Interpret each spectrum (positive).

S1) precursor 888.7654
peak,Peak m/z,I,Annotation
1,67.0549,733,C5H7+
2,69.0706,318,C5H9+
3,71.0862,531,C5H11+
4,79.0548,279,C6H7+
5,81.0704,999,C6H9+
6,83.0861,297,C6H11+
7,85.1017,186,C6H13+
8,93.0703,402,C7H9+
9,95.0859,977,C7H11+
10,99.0809,292,C6H11O+
11,105.0702,182,C8H9+
12,107.0858,245,C8H11+
13,109.1014,451,C8H13+
14,121.1011,260,C9H13+
15,123.1169,225,C9H15+
16,135.1166,213,C10H15+
17,147.1166,307,C11H15+
18,261.2209,209,
19,279.2316,264,
20,575.5028,984,
21,591.4981,675,C37H67O5+
22,615.4973,863,
Call: Tentative composition C55H102NO7+. It comes off at 1033 s.

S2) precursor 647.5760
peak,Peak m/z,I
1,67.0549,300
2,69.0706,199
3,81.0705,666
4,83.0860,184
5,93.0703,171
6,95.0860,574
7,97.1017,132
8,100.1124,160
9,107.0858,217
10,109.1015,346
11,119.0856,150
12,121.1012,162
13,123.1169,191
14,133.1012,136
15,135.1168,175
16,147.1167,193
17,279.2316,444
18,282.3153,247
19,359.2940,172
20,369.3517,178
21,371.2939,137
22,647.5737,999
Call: Small ions: 147.1167 C11H15+, 135.1168 C10H15+, 133.1012 C10H13+, 123.1169 C9H15+, 121.1012 C9H13+, 119.0856 C9H11+, 109.1015 C8H13+, 107.0858 C8H11+, 100.1124 C6H14N+, 97.1017 C7H13+, 95.0860 C7H11+, 93.0703 C7H9+, 83.0860 C6H11+, 81.0705 C6H9+, 69.0706 C5H9+, 67.0549 C5H7+. No formula scored well. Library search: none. It comes off at 1029 s.

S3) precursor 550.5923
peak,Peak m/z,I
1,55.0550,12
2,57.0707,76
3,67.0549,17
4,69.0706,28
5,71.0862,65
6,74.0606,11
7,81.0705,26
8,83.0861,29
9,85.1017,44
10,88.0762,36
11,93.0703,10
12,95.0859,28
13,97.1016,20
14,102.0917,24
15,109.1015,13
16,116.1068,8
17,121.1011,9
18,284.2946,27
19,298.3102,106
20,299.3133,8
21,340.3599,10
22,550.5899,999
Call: Small ions: 121.1011 C9H13+, 116.1068 C6H14NO+, 109.1015 C8H13+, 102.0917 C5H12NO+, 97.1016 C7H13+, 95.0859 C7H11+, 93.0703 C7H9+, 88.0762 C4H10NO+, 85.1017 C6H13+, 83.0861 C6H11+, 81.0705 C6H9+, 74.0606 C3H8NO+, 71.0862 C5H11+, 69.0706 C5H9+, 67.0549 C5H7+. No formula scored well. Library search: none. It comes off at 1030 s.

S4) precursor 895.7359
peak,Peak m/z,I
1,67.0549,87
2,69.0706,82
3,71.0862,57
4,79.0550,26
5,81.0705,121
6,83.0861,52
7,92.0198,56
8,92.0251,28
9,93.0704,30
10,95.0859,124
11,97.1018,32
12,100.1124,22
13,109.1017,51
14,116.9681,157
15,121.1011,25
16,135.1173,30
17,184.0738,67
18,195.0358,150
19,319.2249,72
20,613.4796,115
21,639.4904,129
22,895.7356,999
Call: Small ions: 135.1173 C10H15+, 121.1011 C9H13+, 109.1017 C8H13+, 100.1124 C6H14N+, 97.1018 C7H13+, 95.0859 C7H11+, 93.0704 C7H9+, 92.0251 C4H2N3+, 83.0861 C6H11+, 81.0705 C6H9+, 79.0550 C6H7+, 71.0862 C5H11+, 69.0706 C5H9+, 67.0549 C5H7+. No formula scored well. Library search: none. It comes off at 1027 s.

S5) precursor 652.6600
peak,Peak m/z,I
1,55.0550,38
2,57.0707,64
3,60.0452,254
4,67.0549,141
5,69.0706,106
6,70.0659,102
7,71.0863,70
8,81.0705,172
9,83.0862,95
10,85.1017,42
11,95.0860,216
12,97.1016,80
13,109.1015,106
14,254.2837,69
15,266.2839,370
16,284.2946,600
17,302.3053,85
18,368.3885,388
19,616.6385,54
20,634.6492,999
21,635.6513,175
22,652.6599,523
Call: Likely the lipid Cer 42:0;O2 (C42H85NO3, [M+H]+). It comes off at 1037 s.

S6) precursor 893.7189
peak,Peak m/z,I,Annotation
1,67.0549,128,C5H7+
2,69.0706,74,C5H9+
3,71.0862,43,C5H11+
4,79.0549,58,C6H7+
5,81.0705,142,C6H9+
6,83.0861,48,C6H11+
7,85.1019,37,C6H13+
8,93.0703,65,C7H9+
9,95.0860,134,C7H11+
10,97.1018,21,C7H13+
11,100.1125,35,
12,107.0861,37,C8H11+
13,109.1014,69,C8H13+
14,116.9682,81,
15,121.1015,47,C9H13+
16,195.0357,89,
17,317.2092,42,C18H30NaO3+
18,319.2241,174,
19,575.5049,45,C37H67O4+
20,613.4764,63,
21,637.4788,103,
22,893.7192,999,C55H98NaO7+ (precursor)
Call: Composition C55H98NaO7+; not identified further. Likely class: Glycerolipids. Confidence 0.94. It comes off at 1035 s.

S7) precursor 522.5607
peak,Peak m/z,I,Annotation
1,57.0707,73,C4H9+
2,58.0596,14,
3,58.0628,47,
4,69.0705,9,C5H9+
5,71.0862,74,C5H11+
6,81.0706,10,C6H9+
7,83.0861,8,C6H11+
8,85.1017,54,C6H13+
9,88.0761,7,C4H10NO+
10,95.0859,14,C7H11+
11,97.1017,5,C7H13+
12,102.0916,14,C5H12NO+
13,109.1014,5,C8H13+
14,116.1071,9,C6H14NO+
15,257.2468,8,
16,266.2841,22,C18H36N+
17,270.2786,100,
18,271.2827,6,
19,284.2957,9,C18H38NO+
20,284.3312,39,C19H42N+
21,298.3095,13,
22,522.5605,999,C35H72NO+ (precursor)
Call: Composition C35H72NO+; not identified further. Likely class: Fatty Acyls. Confidence 0.92. It comes off at 1035 s.

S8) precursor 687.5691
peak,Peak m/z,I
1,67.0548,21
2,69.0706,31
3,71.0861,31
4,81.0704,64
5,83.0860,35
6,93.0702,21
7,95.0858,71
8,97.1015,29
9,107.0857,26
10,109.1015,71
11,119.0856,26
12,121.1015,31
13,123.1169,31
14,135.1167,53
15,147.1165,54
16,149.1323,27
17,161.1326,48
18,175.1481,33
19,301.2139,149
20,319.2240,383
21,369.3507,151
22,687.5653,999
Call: Small ions: 161.1326 C12H17+, 135.1167 C10H15+, 123.1169 C9H15+, 121.1015 C9H13+, 119.0856 C9H11+, 109.1015 C8H13+, 107.0857 C8H11+, 97.1015 C7H13+, 95.0858 C7H11+, 93.0702 C7H9+, 83.0860 C6H11+, 81.0704 C6H9+, 71.0861 C5H11+, 69.0706 C5H9+, 67.0548 C5H7+. No formula scored well. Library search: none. It comes off at 1030 s.

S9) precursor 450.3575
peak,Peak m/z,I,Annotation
1,57.0707,61,C4H9+
2,59.0612,224,
3,60.0816,999,
4,71.0862,82,C5H11+
5,85.1016,40,
6,86.1050,29,
7,92.0215,55,
8,149.0232,208,C8H5O3+
9,150.0268,36,
10,167.0337,35,
Call: Tentative composition C27H48NO4+. This ion alone may not settle the call. Confidence 0.84. It comes off at 1035 s.

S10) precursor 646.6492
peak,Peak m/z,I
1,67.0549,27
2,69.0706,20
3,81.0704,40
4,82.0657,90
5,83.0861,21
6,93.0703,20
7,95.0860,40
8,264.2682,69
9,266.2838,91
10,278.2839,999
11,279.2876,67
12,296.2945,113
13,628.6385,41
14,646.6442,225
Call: Composition C43H84NO2+; not identified further. It comes off at 1032 s.

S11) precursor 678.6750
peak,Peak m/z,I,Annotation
1,55.0550,79,C4H7+
2,57.0707,101,C4H9+
3,59.0611,66,
4,60.0452,268,C2H6NO+
5,67.0549,157,C5H7+
6,69.0706,164,C5H9+
7,70.0657,110,C4H8N+
8,81.0705,243,C6H9+
9,83.0861,169,C6H11+
10,95.0859,246,C7H11+
11,97.1016,154,C7H13+
12,109.1015,136,C8H13+
13,268.2998,143,C18H38N+
14,282.3157,72,C19H40N+
15,284.2942,82,
16,294.3151,262,
17,312.3260,480,C20H42NO+
18,324.3618,135,
19,642.6613,70,
20,660.6638,999,
21,661.6682,147,
22,678.6748,577,C44H88NO3+ (precursor)
Call: Composition C44H88NO3+; not identified further. Likely class: Sphingolipids. Confidence 0.95. It comes off at 1034 s.

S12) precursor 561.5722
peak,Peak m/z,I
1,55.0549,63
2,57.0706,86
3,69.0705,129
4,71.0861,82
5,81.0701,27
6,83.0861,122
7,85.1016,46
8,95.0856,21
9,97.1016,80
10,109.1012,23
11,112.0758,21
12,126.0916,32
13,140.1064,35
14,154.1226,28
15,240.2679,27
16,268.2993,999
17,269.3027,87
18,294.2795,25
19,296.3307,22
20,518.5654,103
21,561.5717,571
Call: Tentative composition C37H73N2O+. It comes off at 1036 s.

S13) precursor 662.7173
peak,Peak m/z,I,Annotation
1,57.0707,73,C4H9+
2,67.0550,62,C5H7+
3,69.0706,49,C5H9+
4,71.0498,146,C4H7O+
5,71.0862,74,C5H11+
6,81.0705,97,C6H9+
7,83.0861,54,C6H11+
8,85.1018,48,C6H13+
9,95.0860,119,C7H11+
10,97.1016,44,C7H13+
11,109.1015,56,C8H13+
12,123.1171,24,C9H15+
13,323.3305,515,
14,324.3329,37,
15,327.0775,26,
16,340.3936,74,
17,383.1399,30,
18,439.2023,29,
19,495.2654,69,
20,607.3906,33,
21,644.7066,44,C45H90N+
22,662.7167,999,C45H92NO+ (precursor)
Call: Tentative composition C45H92NO+. Confidence 0.51. It comes off at 1031 s.

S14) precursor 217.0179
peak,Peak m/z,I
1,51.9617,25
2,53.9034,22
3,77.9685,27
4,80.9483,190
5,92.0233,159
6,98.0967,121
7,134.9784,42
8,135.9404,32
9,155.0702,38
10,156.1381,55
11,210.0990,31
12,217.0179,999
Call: Reads as inorganic or metal-containing ion. This scan alone may not settle the call. Confidence 0.78. It comes off at 1031 s.

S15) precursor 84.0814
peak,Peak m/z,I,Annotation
1,53.0029,130,
2,55.0550,999,C4H7+
3,64.1890,52,
4,84.0812,270,C5H10N+ (precursor)
Call: Tentative composition C5H10N+. Confidence 0.85. It comes off at 1027 s.

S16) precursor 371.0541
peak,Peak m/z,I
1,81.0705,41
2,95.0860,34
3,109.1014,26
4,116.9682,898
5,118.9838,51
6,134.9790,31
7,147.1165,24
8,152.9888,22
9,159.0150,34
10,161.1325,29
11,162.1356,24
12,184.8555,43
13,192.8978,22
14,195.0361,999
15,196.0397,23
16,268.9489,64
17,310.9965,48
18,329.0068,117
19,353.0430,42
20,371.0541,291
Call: Reads as metal adduct ion. Confidence 0.78. It comes off at 1030 s.

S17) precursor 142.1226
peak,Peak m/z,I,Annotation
1,58.0659,599,C3H8N+
2,71.0611,84,
3,72.0450,69,C3H6NO+
4,84.0813,999,C5H10N+
5,85.0846,41,
6,99.0806,32,
7,142.1225,985,C8H16NO+ (precursor)
Call: Likely formula C8H15NO ([M+H]+, ion C8H16NO+). Confidence 0.72. It comes off at 1031 s.

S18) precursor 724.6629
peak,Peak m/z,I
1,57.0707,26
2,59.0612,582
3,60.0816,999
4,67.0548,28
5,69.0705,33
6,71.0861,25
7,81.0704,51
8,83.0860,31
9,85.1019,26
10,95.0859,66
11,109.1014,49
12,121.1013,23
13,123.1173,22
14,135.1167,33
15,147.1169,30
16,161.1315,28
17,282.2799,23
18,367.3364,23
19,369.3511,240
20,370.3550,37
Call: Small ions: 95.0859 C7H11+, 81.0704 C6H9+. No formula scored well. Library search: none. It comes off at 1030 s.

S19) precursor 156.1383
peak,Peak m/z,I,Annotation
1,58.0659,999,C3H8N+
2,70.0658,41,C4H8N+
3,81.0706,20,
4,96.0812,95,C6H10N+
5,98.0968,509,C6H12N+
6,99.0807,25,
7,114.9525,29,
8,156.1381,614,C9H18NO+ (precursor)
Call: [M+H]+ of C9H17NO; best candidate, uncertain: Triacetonamine, CC1(C)CC(=O)CC(C)(C)N1. Confidence 0.66. It comes off at 1032 s.
Candidates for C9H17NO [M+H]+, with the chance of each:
  Triacetonamine, CC1(C)CC(=O)CC(C)(C)N1 0.66
  none of these 0.34

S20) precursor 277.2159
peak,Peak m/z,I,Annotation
1,67.0549,320,C5H7+
2,69.0705,238,C5H9+
3,71.0862,238,C5H11+
4,79.0550,391,C6H7+
5,81.0341,157,C5H5O+
6,81.0705,457,C6H9+
7,91.0548,154,C7H7+
8,92.0230,176,
9,93.0704,634,C7H9+
10,95.0495,190,C6H7O+
11,95.0859,325,C7H11+
12,99.0808,188,C6H11O+
13,105.0703,184,C8H9+
14,107.0860,388,C8H11+
15,121.1013,313,C9H13+
16,133.1008,154,C10H13+
17,135.1167,457,C10H15+
18,149.1321,159,C11H17+
19,151.1117,254,C10H15O+
20,179.1429,354,C12H19O+
21,217.0177,944,
22,277.2156,999,C18H29O2+ (precursor)
Call: Composition C18H29O2+; not identified further. Possibly formed in the source. Confidence 1.00. It comes off at 1035 s.

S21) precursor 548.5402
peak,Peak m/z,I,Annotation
1,55.0550,74,C4H7+
2,57.0707,767,C4H9+
3,67.0550,127,C5H7+
4,69.0706,279,C5H9+
5,71.0862,999,C5H11+
6,81.0705,215,C6H9+
7,83.0861,218,C6H11+
8,85.1017,620,C6H13+
9,93.0704,84,C7H9+
10,95.0859,212,C7H11+
11,97.1016,158,C7H13+
12,99.1172,66,C7H15+
13,100.1125,57,C6H14N+
14,107.0858,75,C8H11+
15,109.1014,104,C8H13+
16,121.1014,98,C9H13+
17,135.1167,103,C10H15+
18,149.1322,52,C11H17+
19,265.2523,140,
20,266.2838,380,
21,268.2996,70,
22,284.2954,146,C18H38NO+
Call: Tentative composition C36H70NO2+. Confidence 0.57. It comes off at 1034 s.
Candidates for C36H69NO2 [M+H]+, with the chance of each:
  [[(Z)-octadec-9-enyl]amino] (Z)-octadec-9-enoate, CCCCCCCCC=CCCCCCCCCNOC(=O)CCCCCCCC=CCCCCCCCC 0.10
  [(Z)-18-aminooctadec-9-enyl] (Z)-octadec-9-enoate, CCCCCCCCC=CCCCCCCCC(=O)OCCCCCCCCC=CCCCCCCCCN 0.05
  none of these 0.85

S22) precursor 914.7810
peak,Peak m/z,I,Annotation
1,67.0549,878,C5H7+
2,69.0706,381,C5H9+
3,71.0863,248,C5H11+
4,79.0548,373,C6H7+
5,81.0704,999,C6H9+
6,83.0860,287,C6H11+
7,91.0547,233,C7H7+
8,93.0703,482,C7H9+
9,95.0859,826,C7H11+
10,97.1016,221,C7H13+
11,105.0702,185,C8H9+
12,107.0858,275,C8H11+
13,109.1015,435,C8H13+
14,121.1011,320,C9H13+
15,123.1169,209,C9H15+
16,135.1167,281,C10H15+
17,149.1324,201,C11H17+
18,599.5025,215,
19,601.5179,808,
20,615.4977,682,
21,617.5134,622,
22,879.7445,188,C57H99O6+
Call: Tentative composition C57H104NO7+. It comes off at 1035 s.

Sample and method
Organism: Homo sapiens
Instrument: Q-Exactive MS
Study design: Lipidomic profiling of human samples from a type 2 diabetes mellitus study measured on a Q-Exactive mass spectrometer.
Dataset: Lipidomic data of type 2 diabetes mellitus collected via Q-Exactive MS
Tags: metabolomics
Repository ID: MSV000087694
